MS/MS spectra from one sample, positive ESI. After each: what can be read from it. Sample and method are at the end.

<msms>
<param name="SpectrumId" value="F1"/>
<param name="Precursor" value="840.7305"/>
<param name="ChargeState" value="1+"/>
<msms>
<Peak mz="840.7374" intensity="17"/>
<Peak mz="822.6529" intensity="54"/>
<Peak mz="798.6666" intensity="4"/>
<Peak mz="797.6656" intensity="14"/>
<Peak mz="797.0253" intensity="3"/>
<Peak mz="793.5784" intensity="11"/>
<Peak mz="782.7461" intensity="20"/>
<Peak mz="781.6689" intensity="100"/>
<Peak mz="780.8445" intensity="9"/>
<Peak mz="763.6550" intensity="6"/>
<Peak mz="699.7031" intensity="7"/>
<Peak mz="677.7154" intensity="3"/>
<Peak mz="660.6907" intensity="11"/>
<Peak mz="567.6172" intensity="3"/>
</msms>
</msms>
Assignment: Best ion formula, uncertain: C50H98NO8+. Much of the strong signal is not assigned to this ion. Retention 1525 s.

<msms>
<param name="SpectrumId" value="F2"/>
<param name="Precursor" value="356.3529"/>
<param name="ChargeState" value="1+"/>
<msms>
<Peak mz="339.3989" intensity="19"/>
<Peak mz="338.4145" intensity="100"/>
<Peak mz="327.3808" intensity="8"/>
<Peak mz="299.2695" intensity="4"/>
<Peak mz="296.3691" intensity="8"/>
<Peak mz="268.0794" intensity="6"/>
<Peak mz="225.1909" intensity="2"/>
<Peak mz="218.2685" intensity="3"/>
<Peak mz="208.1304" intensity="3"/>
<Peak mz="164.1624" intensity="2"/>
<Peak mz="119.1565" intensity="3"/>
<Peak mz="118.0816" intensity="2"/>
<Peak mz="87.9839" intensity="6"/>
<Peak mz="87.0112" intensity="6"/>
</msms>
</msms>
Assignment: Best ion formula, uncertain: C22H46NO2+. Much of the strong signal is not assigned to this ion. Retention 1526 s.

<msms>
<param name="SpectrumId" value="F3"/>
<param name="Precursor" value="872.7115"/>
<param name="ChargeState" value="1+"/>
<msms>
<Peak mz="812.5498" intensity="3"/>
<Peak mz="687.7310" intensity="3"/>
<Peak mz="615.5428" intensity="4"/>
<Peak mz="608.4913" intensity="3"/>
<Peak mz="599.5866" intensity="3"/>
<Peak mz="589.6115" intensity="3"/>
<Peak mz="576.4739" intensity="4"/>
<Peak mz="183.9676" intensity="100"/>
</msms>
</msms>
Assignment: Composition C50H99NO8P+; not identified further. A better scan would help confirm this. Much of the strong signal is not assigned to this ion. Retention 1527 s.

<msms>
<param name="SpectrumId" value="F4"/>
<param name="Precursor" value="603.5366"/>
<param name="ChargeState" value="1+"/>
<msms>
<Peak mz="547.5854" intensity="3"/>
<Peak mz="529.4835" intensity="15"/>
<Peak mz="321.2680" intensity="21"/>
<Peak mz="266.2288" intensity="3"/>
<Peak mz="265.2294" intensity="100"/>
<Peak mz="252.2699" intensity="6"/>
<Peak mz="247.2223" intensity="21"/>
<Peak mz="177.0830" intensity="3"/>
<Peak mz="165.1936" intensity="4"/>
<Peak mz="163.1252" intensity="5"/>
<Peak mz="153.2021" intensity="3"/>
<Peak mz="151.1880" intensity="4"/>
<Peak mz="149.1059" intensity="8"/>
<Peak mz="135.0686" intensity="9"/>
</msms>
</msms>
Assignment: Composition C39H71O4+; not identified further. A better scan would help confirm this. Much of the strong signal is not assigned to this ion. Retention 1534 s.

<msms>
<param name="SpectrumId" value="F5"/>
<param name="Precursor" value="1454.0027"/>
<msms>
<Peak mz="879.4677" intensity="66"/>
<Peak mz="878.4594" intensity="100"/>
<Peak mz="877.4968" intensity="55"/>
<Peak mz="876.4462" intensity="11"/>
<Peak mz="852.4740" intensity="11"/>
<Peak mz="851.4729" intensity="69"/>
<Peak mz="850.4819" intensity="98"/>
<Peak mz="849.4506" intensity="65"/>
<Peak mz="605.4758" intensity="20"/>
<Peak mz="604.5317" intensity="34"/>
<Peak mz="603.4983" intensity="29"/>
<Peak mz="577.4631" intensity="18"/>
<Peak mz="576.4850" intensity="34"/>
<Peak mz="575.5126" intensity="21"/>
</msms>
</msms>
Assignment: Best ion formula, uncertain: C79H146NaO17P2+. What was isolated is the M+2 isotope of that ion. Retention 1535 s.

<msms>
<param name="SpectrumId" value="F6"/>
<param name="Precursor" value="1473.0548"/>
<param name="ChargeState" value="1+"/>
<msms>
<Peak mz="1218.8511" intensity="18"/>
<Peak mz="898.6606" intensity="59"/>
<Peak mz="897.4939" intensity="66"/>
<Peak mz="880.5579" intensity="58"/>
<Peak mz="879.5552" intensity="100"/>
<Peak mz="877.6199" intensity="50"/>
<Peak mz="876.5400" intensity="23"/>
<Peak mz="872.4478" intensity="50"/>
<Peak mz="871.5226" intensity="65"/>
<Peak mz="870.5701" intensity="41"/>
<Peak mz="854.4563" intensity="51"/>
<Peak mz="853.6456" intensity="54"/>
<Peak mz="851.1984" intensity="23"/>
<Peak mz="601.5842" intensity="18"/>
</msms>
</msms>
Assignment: Best ion formula, uncertain: C81H152NO17P2+. Much of the strong signal is not assigned to this ion. Retention 1537 s.

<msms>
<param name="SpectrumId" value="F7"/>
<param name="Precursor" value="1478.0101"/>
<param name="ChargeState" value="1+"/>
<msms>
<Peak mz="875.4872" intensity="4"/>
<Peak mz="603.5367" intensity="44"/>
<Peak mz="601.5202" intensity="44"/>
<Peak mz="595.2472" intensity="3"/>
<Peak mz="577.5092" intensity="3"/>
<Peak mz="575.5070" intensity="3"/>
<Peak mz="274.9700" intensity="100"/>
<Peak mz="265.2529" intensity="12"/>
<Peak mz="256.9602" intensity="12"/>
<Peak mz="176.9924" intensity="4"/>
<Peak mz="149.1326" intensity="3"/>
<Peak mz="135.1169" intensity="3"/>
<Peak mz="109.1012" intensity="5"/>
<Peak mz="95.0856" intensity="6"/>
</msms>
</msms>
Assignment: Tentatively the lipid CL 72:5 (C81H148O17P2, [M+Na]+). (p = 0.57). Retention 1540 s.
Peak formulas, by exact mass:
- 95.0856 = C7H11+
- 109.1012 = C8H13+
- 256.9602 = C3H8NaO8P2+
- 265.2529 = C18H33O+
- 274.9700 = C3H10NaO9P2+

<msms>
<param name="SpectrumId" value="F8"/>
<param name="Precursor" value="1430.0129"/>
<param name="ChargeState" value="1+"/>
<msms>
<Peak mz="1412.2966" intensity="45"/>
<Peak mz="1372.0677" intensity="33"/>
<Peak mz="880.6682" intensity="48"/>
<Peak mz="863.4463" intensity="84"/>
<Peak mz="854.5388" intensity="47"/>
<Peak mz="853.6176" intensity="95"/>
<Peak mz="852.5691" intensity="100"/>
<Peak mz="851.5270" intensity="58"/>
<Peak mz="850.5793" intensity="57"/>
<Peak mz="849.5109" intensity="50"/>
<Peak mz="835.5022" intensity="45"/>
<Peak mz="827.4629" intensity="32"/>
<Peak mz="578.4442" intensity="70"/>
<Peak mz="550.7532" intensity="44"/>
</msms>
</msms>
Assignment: Best ion formula, uncertain: C79H147O17P2+. Another ion of the same compound would help confirm this. Much of the strong signal is not assigned to this ion. Retention 1541 s.

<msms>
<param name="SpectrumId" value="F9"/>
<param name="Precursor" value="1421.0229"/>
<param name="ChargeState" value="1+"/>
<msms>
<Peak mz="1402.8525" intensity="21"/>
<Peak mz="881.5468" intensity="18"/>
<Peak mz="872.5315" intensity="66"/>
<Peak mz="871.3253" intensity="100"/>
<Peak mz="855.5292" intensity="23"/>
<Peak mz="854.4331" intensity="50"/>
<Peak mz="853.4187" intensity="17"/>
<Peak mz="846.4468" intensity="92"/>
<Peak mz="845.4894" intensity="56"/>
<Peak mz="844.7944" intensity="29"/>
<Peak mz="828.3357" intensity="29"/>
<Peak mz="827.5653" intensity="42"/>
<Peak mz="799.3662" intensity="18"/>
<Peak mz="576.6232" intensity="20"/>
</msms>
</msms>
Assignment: Best ion formula, uncertain: C77H148NO17P2+. A better scan would help confirm this. Much of the strong signal is not assigned to this ion. Retention 1541 s.

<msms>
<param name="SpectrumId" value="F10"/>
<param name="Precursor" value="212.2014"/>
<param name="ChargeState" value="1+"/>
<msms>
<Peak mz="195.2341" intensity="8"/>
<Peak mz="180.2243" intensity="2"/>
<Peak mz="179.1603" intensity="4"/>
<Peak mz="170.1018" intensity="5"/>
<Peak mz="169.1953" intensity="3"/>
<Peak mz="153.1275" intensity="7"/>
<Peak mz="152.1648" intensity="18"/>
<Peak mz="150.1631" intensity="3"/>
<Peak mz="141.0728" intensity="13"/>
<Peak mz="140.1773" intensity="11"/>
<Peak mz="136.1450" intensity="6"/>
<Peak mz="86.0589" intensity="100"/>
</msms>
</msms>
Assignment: Best ion formula, uncertain: C13H26NO+. Retention 1549 s.

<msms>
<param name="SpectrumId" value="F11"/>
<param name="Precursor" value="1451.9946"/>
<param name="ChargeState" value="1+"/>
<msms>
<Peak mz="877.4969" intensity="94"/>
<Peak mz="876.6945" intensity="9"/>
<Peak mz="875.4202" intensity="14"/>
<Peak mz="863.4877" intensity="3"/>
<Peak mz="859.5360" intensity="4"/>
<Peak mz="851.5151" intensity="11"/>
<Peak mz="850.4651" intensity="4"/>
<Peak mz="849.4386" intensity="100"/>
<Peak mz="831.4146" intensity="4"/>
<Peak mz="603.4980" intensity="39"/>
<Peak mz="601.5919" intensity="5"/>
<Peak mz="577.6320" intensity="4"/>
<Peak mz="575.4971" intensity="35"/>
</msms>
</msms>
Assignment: Best ion formula, uncertain: C79H146NaO17P2+. A better scan would help confirm this. Much of the strong signal is not assigned to this ion. Retention 1550 s.

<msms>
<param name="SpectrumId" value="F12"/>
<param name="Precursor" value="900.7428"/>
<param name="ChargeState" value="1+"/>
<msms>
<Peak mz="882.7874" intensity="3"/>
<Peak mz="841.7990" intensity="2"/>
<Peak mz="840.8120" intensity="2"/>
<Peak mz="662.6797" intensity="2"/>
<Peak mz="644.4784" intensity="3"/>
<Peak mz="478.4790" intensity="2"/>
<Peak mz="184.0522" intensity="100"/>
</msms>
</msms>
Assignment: Best ion formula, uncertain: C52H103NO8P+. (p = 0.51). Retention 1551 s.

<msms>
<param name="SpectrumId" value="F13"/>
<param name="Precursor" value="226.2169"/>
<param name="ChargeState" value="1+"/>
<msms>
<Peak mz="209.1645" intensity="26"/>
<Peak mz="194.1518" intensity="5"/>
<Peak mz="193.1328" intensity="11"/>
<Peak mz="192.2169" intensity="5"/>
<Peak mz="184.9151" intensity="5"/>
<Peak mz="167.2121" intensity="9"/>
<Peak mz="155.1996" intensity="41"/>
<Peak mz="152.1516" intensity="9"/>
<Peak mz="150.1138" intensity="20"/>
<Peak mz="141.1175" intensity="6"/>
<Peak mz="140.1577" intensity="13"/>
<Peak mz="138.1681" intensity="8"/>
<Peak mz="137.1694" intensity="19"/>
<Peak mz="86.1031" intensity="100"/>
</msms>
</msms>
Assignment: Best ion formula, uncertain: C14H28NO+. A better scan would help confirm this. Much of the strong signal is not assigned to this ion. Retention 1552 s.

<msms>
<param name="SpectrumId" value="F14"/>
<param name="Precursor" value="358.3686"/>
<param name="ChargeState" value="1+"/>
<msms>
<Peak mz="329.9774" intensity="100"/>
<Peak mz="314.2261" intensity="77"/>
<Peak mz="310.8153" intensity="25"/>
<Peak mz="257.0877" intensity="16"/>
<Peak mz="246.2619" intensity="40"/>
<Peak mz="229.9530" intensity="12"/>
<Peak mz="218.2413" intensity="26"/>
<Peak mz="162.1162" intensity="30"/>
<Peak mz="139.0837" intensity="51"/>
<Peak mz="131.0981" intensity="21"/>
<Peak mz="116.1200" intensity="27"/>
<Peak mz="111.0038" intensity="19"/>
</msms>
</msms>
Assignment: Best ion formula, uncertain: C22H48NO2+. Retention 1553 s.

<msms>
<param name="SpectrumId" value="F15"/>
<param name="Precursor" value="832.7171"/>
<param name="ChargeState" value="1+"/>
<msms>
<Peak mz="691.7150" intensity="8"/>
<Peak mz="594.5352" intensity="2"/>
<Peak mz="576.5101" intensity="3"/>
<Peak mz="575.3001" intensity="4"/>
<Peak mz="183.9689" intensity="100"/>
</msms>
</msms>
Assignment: Best ion formula, uncertain: C48H99NO7P+. A better scan would help confirm this. Much of the strong signal is not assigned to this ion. Retention 1553 s.

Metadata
Species: Homo sapiens
Mass spectrometer: LTQ Orbitrap Velos
Preparation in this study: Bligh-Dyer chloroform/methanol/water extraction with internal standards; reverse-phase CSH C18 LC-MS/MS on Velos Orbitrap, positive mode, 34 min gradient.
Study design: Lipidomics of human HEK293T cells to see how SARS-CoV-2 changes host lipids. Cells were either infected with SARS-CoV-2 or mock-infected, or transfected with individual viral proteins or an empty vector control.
Run details: material: cells; strain: HEK293T; treatment: viral protein NSP5 C145A mutant plasmid; time: 48 h
Dataset: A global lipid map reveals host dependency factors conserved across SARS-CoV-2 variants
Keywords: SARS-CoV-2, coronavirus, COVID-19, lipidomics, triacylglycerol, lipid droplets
